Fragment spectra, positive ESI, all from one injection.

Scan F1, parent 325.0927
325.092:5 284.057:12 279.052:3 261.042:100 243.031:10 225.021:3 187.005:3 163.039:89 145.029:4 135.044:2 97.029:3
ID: Ranked ion formulas (unconfirmed): C16H13N4O4+ (74% of fragment height). Top candidate: [M+H]+ of C16H12N4O4. If C16H13N4O4+: fragments: 163.039 C9H7O3+, 145.029 C9H5O2+. It comes off at 215 s.

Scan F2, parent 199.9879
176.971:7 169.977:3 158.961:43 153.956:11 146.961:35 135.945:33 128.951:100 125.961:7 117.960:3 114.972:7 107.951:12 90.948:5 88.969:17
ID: Reads as inorganic or metal-containing ion. It comes off at 224 s.

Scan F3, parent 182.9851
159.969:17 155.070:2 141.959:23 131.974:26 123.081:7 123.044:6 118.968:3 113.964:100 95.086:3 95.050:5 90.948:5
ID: Reads as inorganic or metal-containing ion. It comes off at 228 s.

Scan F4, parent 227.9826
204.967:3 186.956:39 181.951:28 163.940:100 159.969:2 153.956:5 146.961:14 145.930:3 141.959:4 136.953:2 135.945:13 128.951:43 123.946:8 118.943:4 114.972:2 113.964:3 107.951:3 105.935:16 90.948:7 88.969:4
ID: Reads as inorganic or metal-containing ion. It comes off at 230 s.

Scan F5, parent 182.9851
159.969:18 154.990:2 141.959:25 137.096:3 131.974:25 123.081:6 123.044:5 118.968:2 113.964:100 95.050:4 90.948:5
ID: Reads as inorganic or metal-containing ion. It comes off at 215 s.

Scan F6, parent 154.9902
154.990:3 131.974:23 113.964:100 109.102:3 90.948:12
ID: Reads as inorganic or metal-containing ion. It comes off at 230 s.

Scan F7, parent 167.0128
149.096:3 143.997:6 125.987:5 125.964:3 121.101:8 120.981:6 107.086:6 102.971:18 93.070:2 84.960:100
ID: Reads as inorganic or metal-containing ion. It comes off at 229 s.

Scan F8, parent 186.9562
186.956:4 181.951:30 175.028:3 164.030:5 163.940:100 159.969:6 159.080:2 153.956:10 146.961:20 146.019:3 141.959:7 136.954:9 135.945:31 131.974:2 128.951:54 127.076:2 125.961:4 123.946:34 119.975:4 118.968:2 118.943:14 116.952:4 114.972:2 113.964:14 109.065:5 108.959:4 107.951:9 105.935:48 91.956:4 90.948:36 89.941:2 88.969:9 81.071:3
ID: Reads as inorganic or metal-containing ion. It comes off at 218 s.

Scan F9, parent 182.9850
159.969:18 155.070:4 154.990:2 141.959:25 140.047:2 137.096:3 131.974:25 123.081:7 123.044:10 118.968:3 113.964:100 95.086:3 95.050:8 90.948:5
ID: Reads as inorganic or metal-containing ion. It comes off at 222 s.

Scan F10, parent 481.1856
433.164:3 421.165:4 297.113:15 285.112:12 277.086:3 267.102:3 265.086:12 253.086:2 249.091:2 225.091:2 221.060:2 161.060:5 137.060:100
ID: Best ion formula, uncertain: C27H29O8+. It comes off at 216 s.
Peaks: m/z 137.060 C8H9O2+; m/z 161.060 C10H9O2+; m/z 265.086 C17H13O3+; m/z 285.112 C17H17O4+; m/z 297.113 C18H17O4+; m/z 421.165 C25H25O6+

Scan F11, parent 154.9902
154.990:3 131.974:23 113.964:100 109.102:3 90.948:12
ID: Reads as inorganic or metal-containing ion. It comes off at 225 s.

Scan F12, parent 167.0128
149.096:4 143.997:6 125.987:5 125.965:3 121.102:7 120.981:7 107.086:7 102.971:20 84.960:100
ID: Probably not a sample metabolite as such: calcium adduct ion, CaC5H7N2O2+. It comes off at 224 s.

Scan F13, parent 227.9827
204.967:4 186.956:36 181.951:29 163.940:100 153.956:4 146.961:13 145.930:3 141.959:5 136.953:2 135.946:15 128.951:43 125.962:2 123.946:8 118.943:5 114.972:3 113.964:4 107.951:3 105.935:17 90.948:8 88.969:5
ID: Reads as inorganic or metal-containing ion. It comes off at 225 s.

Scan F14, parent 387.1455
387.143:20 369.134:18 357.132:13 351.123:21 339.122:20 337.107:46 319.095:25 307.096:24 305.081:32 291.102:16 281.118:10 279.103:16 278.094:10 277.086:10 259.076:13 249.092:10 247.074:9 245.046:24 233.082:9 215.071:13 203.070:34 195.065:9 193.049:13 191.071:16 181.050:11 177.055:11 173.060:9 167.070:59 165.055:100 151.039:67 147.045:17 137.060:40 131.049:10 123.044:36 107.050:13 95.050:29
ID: Probably not a sample metabolite as such: calcium adduct ion, CaC18H28O5Na+. It comes off at 230 s.

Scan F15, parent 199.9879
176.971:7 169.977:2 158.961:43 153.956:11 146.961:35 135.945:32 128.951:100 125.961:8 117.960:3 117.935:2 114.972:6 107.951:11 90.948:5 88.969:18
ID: Reads as inorganic or metal-containing ion. It comes off at 218 s.

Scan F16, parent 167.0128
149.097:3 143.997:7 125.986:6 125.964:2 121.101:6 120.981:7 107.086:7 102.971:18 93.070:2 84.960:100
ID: Reads as inorganic or metal-containing ion. It comes off at 218 s.

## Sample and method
Organism or sample type: Mus musculus
Acquired on: Q Exactive
Study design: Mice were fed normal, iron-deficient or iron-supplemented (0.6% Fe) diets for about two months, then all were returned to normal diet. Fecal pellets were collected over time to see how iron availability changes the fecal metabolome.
Sample: method: C18 reverse phase, ESI positive, Q Exactive, microflow; extract: methanol-water (4:1); material: feces
Project: 09182020 Mouse diet study microflow
